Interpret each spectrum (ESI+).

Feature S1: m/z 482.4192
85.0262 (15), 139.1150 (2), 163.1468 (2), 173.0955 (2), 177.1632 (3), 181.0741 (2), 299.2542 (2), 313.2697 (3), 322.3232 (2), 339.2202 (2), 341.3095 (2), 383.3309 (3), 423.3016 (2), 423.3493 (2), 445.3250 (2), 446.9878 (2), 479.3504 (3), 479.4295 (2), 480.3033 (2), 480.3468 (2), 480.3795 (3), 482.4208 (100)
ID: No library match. Formula: undetermined. Fragments with one fitting formula: 163.1468 C12H19+. RT 602 s.

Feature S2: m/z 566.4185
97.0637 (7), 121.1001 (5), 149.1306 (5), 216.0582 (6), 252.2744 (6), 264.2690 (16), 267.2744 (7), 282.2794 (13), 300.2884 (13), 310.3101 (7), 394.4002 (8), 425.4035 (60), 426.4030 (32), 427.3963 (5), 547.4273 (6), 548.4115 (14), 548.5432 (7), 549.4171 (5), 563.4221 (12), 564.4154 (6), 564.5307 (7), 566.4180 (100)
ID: Best ion formula, uncertain: C29H61NO7P+. RT 680 s.

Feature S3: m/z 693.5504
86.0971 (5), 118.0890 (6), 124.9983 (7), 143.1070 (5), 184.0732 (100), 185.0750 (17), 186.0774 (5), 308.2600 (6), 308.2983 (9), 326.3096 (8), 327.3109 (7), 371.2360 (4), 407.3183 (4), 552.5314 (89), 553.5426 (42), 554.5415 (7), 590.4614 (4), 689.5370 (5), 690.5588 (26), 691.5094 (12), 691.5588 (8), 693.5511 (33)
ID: Best ion formula, uncertain: C37H78N2O7P+. (p = 0.53). RT 721 s.
Fragment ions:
- 184.0732: C5H15NO4P+
- 552.5314: C35H70NO3+ (loss of C2H8NO4P)
- 693.5511: C37H78N2O7P+ precursor

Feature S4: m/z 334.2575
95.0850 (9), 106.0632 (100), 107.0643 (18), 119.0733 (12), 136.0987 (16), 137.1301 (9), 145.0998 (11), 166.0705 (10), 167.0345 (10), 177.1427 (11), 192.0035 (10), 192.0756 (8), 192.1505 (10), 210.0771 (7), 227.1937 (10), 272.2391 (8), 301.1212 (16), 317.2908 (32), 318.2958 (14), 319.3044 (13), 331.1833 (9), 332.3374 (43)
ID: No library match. Formula: undetermined. Fragments with one fitting formula: 95.0850 C7H11+. RT 725 s.

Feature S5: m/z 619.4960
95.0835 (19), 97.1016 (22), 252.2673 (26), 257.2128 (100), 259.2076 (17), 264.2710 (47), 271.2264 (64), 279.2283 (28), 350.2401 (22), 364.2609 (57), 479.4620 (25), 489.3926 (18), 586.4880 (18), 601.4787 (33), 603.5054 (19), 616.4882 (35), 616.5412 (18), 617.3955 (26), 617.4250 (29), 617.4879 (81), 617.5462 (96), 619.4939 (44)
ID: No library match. Formula: undetermined. Fragments with one fitting formula: 97.1016 C7H13+. RT 736 s.

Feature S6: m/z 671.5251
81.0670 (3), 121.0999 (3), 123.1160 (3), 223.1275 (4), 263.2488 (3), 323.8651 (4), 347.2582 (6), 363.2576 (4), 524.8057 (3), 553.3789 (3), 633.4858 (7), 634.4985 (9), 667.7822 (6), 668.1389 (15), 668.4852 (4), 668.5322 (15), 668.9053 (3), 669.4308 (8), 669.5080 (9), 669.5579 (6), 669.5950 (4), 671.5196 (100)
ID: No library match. Formula: undetermined. Fragments with one fitting formula: 123.1160 C9H15+, 121.0999 C9H13+. RT 868 s.

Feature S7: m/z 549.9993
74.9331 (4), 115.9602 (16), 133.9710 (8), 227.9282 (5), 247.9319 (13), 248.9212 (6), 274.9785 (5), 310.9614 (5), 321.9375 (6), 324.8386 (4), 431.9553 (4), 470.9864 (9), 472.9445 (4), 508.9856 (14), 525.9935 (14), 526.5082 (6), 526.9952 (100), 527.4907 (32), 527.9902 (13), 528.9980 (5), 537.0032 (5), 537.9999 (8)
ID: Likely inorganic or metal-containing ion. (p = 0.65). RT 899 s.

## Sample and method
Species: Mus musculus
Acquired on: maXis
Study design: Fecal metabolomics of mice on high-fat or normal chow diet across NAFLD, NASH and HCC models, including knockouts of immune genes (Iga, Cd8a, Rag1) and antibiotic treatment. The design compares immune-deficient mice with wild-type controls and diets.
This injection: strain: C57Bl/6; antibiotics: none; genotype: Iga knockout; material: feces; extract: ethanol-water (9:1); health: NASH, HCC, no IgA; time: 11 months; method: reverse phase C18, ESI positive, maXis Impact HD; treatment: high-fat diet
Dataset: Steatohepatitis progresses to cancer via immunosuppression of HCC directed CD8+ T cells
